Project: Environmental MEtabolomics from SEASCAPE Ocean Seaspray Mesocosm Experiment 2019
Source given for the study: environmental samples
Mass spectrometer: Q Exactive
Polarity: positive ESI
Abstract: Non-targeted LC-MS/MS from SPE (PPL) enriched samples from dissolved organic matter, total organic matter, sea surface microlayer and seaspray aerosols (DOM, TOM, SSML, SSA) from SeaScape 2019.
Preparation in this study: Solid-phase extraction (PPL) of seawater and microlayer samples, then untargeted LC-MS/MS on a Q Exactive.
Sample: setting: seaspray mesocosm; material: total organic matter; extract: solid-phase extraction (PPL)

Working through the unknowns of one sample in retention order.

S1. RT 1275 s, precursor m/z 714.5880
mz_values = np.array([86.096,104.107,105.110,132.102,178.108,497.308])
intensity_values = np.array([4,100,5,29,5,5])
ion = ["C5H12N+","C5H14NO+","","C6H14NO2+","C7H16NO4+",""]
Best ion formula, uncertain: C41H80NO8+.

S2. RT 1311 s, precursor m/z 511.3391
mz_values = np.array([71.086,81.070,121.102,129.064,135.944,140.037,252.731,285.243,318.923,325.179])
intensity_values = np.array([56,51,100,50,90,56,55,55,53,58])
Best ion formula, uncertain: C30H48NaO5+. This ion alone may not settle the call.

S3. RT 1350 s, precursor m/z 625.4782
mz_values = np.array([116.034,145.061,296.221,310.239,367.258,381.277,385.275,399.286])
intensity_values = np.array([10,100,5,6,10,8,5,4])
ion = ["C4H6NO3+","C5H9N2O3+","C17H30NO3+","","C20H35N2O4+","","","C21H39N2O5+"]
Best ion formula, uncertain: C35H65N2O7+. Estimated probability 0.51.

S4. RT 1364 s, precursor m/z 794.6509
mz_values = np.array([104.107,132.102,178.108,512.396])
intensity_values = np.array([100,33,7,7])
ion = ["C5H14NO+","C6H14NO2+","C7H16NO4+",""]
Best ion formula, uncertain: C47H88NO8+. Estimated probability 0.67.

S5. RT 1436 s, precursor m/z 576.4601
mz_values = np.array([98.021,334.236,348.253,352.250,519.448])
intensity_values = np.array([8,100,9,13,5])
ion = ["C2H5NNaO2+","C18H33NNaO3+","","",""]
Likely NAGly 15:0/16:0, CCCCCCCCCCCCCCC(=O)OC(CCCCCCCC)CCCCCCC(=O)NCC(=O)O or a close isomer (C33H63NO5, [M+Na]+). Likely class: Carboxylic acids and derivatives. A better scan would help confirm this. Estimated probability 0.82.
Structure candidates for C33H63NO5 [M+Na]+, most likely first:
  Topostin B-553, CCCCCCCCCCCCCC(CC(=O)NCC(=O)O)OC(=O)CCCCCCCCCCCC(C)C (0.26)
  NAGly 15:0/16:0, CCCCCCCCCCCCCCC(=O)OC(CCCCCCCC)CCCCCCC(=O)NCC(=O)O (0.24)
  CC(C)CCCCCCCCCCCC(=O)OC(CCCCCCCCCCC(C)C)CC(=O)NCC(=O)O (0.07)
  CC(C)CCCCCCCCCCCC(CC(=O)NCC(=O)O)OC(=O)CCCCCCCCCCC(C)C (0.05)
  other (0.38)
